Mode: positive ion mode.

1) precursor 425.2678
# ++++ >50%
169.026 [C4H10O5P+] 313.273 [C19H37O3+] 113.000 [CH6O4P+]
# +++ 20-50%
324.320 239.235 [C16H31O+]
# ++ 5-20%
314.273 320.197 169.111 187.176 359.144 173.154 [C10H21O2+] 152.893 321.183 [C15H30O5P+] 123.116 257.245 313.210 170.028 292.135 397.261 109.108 313.351 211.205 [C14H27O+] 257.211 [C15H29O3+] 369.262 187.037 [C4H12O6P+]
# + <5%
308.870 169.880 268.285
Which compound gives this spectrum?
[M+H]+ of C20H41O7P; a weak lead is CCCCCCCCCCCCCCCC(=O)OCC(O)COP(=O)(O)OC or something close to it. (p = 0.57). Retention 6.6 min.
Chance of each structure for C20H41O7P [M+H]+: CCCCCCCCCCCCCCCC(=O)OCC(O)COP(=O)(O)OC 0.57; CCCCCCCCCCCCCCCC(=O)OC(CO)COP(=O)(O)OC (in silico) 0.05; something else 0.38

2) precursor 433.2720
# ++++ >50%
169.026 [C4H10O5P+] 112.999 [CH6O4P+]
# ++ 5-20%
113.109 149.098 120.084 247.238 356.229 337.206 121.106 296.871 326.962 375.184 285.243 [C17H33O3+] 431.134 413.251 228.908 397.153 307.103
What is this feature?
Tentative composition C22H42O6P+. Another ion of the same compound would help confirm this. (p = 0.77). Retention 6.7 min.

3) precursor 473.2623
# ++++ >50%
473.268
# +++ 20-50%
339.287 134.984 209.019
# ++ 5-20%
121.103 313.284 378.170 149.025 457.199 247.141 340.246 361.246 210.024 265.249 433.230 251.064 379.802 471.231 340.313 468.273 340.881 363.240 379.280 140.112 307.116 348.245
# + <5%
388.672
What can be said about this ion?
Tentative composition C22H43NaO7P+. Retention 6.7 min.

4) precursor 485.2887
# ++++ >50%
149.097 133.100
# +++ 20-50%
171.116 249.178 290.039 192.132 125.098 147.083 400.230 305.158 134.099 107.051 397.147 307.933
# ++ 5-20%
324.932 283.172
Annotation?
Likely CCCc1ccc(C2OC(C(O)CO)C3OC(c4ccc(CCC)cc4)OC(CCC)C3O2)cc1 (C29H40O6, [M+H]+). Much of the strong signal is not assigned to this ion. Retention 7.1 min.

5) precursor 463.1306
# ++++ >50%
281.055 223.067 299.058 225.043
# +++ 20-50%
227.042 300.064 224.072
# ++ 5-20%
355.076 [C21H14F3S+] 356.073 267.028 265.207 209.026 207.052 210.011 282.052 [C17H7F3N+] 167.058 301.057 279.007 [C14H6F3OS+] 128.966 221.999 299.258 353.308 266.027 152.020 208.034 266.989 285.018 292.108
What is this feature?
Tentative composition C23H22F3N2O3S+. (p = 0.60). Retention 7.2 min.

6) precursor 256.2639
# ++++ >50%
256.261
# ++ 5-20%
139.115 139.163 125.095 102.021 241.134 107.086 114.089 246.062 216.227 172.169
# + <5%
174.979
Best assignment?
Tentative composition C16H34NO+. A better scan would help confirm this. Retention 7.2 min.

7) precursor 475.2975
# ++++ >50%
251.047 [C12H12O4P+] 307.109 [C16H20O4P+]
# +++ 20-50%
363.172 [C20H28O4P+]
# ++ 5-20%
308.116 252.025
# + <5%
269.068 309.111 184.100 252.053 171.009 175.016 173.016 229.046 364.174 420.239 312.234 472.409 322.923 363.046 363.250 308.056 419.248 441.223 231.252 251.003
Identity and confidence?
C28H44O4P+; most likely C28H43O4P as [M+H]+. No structure assigned. (p = 0.86). Retention 7.2 min.
Chance of each structure for C28H43O4P [M+H]+: bis(2,4-ditert-butylphenyl) hydrogen phosphate, CC(C)(C)c1ccc(OP(=O)(O)Oc2ccc(C(C)(C)C)cc2C(C)(C)C)c(C(C)(C)C)c1 0.30; bis(2,6-ditert-butylphenyl) hydrogen phosphate, CC(C)(C)c1cccc(C(C)(C)C)c1OP(=O)(O)Oc1c(C(C)(C)C)cccc1C(C)(C)C 0.07; CC(C)(C)CC(C)(C)c1ccc(OP(=O)(O)Oc2ccc(C(C)(C)CC(C)(C)C)cc2)cc1 0.04; bis(3,5-ditert-butylphenyl) hydrogen phosphate, CC(C)(C)c1cc(OP(=O)(O)Oc2cc(C(C)(C)C)cc(C(C)(C)C)c2)cc(C(C)(C)C)c1 0.03; something else 0.56

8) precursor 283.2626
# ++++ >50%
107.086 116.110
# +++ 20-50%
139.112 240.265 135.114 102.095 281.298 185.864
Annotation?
C18H35O2+; most likely C18H34O2 as [M+H]+. No structure assigned. Much of the strong signal is not assigned to this ion. Retention 7.8 min.

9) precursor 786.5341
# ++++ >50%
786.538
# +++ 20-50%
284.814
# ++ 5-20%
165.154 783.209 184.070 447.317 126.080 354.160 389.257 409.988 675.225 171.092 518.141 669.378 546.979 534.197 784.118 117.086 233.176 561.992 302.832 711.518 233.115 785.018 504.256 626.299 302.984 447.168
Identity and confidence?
Tentative composition C44H78NNaO7P+. Another ion of the same compound would help confirm this. Retention 8.8 min.

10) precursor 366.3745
# ++++ >50%
284.296 [C18H38NO+] 285.297
# ++ 5-20%
267.143 234.054
# + <5%
252.052
Best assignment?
[M+H]+ of C24H47NO; probably N-cyclohexyloctadecanamide, CCCCCCCCCCCCCCCCCC(=O)NC1CCCCC1 or a near isomer. A better scan would help confirm this. (p = 0.73). Retention 8.8 min.
Chance of each structure for C24H47NO [M+H]+: N-cyclohexyloctadecanamide, CCCCCCCCCCCCCCCCCC(=O)NC1CCCCC1 0.73; something else 0.27

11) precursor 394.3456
# ++++ >50%
394.347 [C28H44N+ (precursor)]
# +++ 20-50%
322.253 [C23H32N+]
# ++ 5-20%
134.097 [C9H12N+] 226.973 270.162 324.270 [C23H34N+] 163.077 318.926
# + <5%
269.144 256.268 323.270 124.081 250.170 251.157
Annotation?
Tentatively DODPA, CC(C)(C)CC(C)(C)c1ccc(Nc2ccc(C(C)(C)CC(C)(C)C)cc2)cc1 (C28H43N, [M+H]+). Class: Benzene and substituted derivatives. (p = 0.52). Retention 9.1 min.
Chance of each structure for C28H43N [M+H]+: DODPA, CC(C)(C)CC(C)(C)c1ccc(Nc2ccc(C(C)(C)CC(C)(C)C)cc2)cc1 0.52; something else 0.48

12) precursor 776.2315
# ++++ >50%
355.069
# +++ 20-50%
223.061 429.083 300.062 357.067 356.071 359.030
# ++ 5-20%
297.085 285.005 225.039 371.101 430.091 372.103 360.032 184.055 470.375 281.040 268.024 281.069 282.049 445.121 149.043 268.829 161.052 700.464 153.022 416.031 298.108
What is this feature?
Likely siloxane background ion. A better scan would help confirm this. (p = 0.93). Retention 9.1 min.

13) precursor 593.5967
# ++++ >50%
310.310 [C20H40NO+]
# ++ 5-20%
311.308 [C19H39N2O+] 312.312 327.348 309.334 310.252 328.335 593.594 [C38H77N2O2+ (precursor)] 513.918 147.067 389.091 529.783 303.025 591.523
# + <5%
284.115 309.291 [C19H37N2O+] 554.974 283.281 300.268 [C21H34N+] 282.276 311.856 427.197
Which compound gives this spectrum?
Tentative composition C38H77N2O2+. (p = 0.61). Retention 9.5 min.
Chance of each structure for C38H76N2O2 [M+H]+: CCCCCCCCCCCCCCCCCC(=O)NCCNC(=O)CCCCCCCCCCCCCCCCC 0.44; CC(C)CCCCCCCCCCCCCCC(=O)NCCNC(=O)CCCCCCCCCCCCCCC(C)C 0.04; something else 0.52

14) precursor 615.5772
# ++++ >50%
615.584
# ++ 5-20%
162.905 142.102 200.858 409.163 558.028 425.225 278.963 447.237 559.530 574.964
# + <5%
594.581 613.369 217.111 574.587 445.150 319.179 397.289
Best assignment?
Tentative composition C38H76N2NaO2+. Another ion of the same compound would help confirm this. Retention 9.5 min.

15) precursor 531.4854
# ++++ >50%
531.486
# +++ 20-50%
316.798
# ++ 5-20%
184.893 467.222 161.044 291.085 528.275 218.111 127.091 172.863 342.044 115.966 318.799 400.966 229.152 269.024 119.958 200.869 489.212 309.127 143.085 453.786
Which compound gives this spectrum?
The ion is C32H64N2NaO2+. Another ion of the same compound would help confirm this. Retention 9.7 min.

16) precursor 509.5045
# ++++ >50%
254.248 [C16H32NO+] 282.280 [C18H36NO+]
# +++ 20-50%
272.284 281.297 [C18H37N2+] 255.256
# ++ 5-20%
280.889 115.958 371.055 469.393 194.098 310.311 [C20H40NO+] 412.934 507.338 253.269 492.195 330.130 239.070 283.277 [C17H35N2O+] 299.310 152.983 300.299 423.148 317.907 506.340 287.876 472.557
Which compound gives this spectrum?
[M+H]+ of C32H64N2O2; a weak lead is N-[2-(tetradecanoylamino)ethyl]hexadecanamide, CCCCCCCCCCCCCCCC(=O)NCCNC(=O)CCCCCCCCCCCCC or something close to it. A better scan would help confirm this. (p = 0.68). Retention 9.7 min.
Chance of each structure for C32H64N2O2 [M+H]+: N-[2-(tetradecanoylamino)ethyl]hexadecanamide, CCCCCCCCCCCCCCCC(=O)NCCNC(=O)CCCCCCCCCCCCC 0.68; something else 0.32

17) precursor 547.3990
# ++++ >50%
193.014 [C9H5O5+] 305.141 [C17H21O5+]
# +++ 20-50%
306.153
# ++ 5-20%
194.014 171.106 161.094 193.121 309.028 501.393 [C32H53O4+] 192.984 258.222 307.138 420.228 501.160
# + <5%
211.056 133.974 346.170 262.987 493.987 251.066 379.284 499.231 379.256 437.375 303.798 300.240 308.167 545.269
Annotation?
C33H55O6+; most likely C33H54O6 as [M+H]+. No structure assigned. A better scan would help confirm this. (p = 0.76). Retention 9.9 min.
Chance of each structure for C33H54O6 [M+H]+: Tris(2-ethylhexyl)trimellitate, CCCCC(CC)COC(=O)c1ccc(C(=O)OCC(CC)CCCC)c(C(=O)OCC(CC)CCCC)c1 0.29; trioctyl benzene-1,2,4-tricarboxylate, CCCCCCCCOC(=O)c1ccc(C(=O)OCCCCCCCC)c(C(=O)OCCCCCCCC)c1 0.16; something else 0.55

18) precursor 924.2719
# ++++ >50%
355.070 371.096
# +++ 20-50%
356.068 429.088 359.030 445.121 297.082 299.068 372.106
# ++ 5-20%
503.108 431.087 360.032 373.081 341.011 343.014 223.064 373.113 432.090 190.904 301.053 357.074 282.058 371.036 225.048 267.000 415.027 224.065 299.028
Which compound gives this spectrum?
Likely siloxane background ion. A better scan would help confirm this. (p = 0.93). Retention 10.0 min.

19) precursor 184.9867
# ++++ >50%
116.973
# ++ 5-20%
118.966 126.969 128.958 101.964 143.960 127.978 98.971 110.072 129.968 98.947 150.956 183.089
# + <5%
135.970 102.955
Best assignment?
Likely inorganic or metal-containing ion. (p = 0.80). Retention 10.3 min.

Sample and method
Sample origin: Vibrio mediterranei
MS platform: maXis
Study design: Oculina patagonica corals and the pathogens Vibrio mediterranei and Vibrio coralliilyticus were studied alone and together, in petri-dish cultures and in coral experiments at 20 and 28 °C. Corals were uninfected, infected, or exposed to vibrios enclosed in dialysis membranes. The aim was to see how Vibrio competition changes coral metabolomes.
This injection: treatment: monoculture; setting: 28 °C; material: bacterial culture; method: C18 reversed phase, ESI positive, maXis Q-TOF
Project: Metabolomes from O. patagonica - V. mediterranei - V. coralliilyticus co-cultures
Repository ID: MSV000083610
